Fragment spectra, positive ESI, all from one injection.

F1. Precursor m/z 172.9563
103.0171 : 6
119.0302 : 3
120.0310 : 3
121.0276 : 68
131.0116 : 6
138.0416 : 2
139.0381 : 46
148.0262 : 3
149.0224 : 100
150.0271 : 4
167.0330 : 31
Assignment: Likely inorganic or metal-containing ion. This scan alone may not settle the call. (p = 0.78). tR 13 s.

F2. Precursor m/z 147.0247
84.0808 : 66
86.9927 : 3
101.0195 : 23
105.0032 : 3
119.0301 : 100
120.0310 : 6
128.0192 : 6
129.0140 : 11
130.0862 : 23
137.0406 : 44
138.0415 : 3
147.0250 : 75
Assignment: Likely magnesium adduct ion: MgC2H7N2O4+. (p = 0.55). tR 13 s.

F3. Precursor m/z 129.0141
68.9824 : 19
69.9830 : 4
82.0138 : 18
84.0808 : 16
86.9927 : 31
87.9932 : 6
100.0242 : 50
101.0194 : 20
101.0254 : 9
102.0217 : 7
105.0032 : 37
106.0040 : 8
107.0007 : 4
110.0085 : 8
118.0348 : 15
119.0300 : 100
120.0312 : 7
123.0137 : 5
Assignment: Likely magnesium adduct ion: MgC2H5N2O3+. (p = 0.80). tR 13 s.

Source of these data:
Sample origin: Homo sapiens
Instrument: Q Exactive
Method: C18 RP-UHPLC, positive mode, Q Exactive
Material: urine
Data set: IIN - Seed Urine Data
Tags: Urine, Diabetes, Human
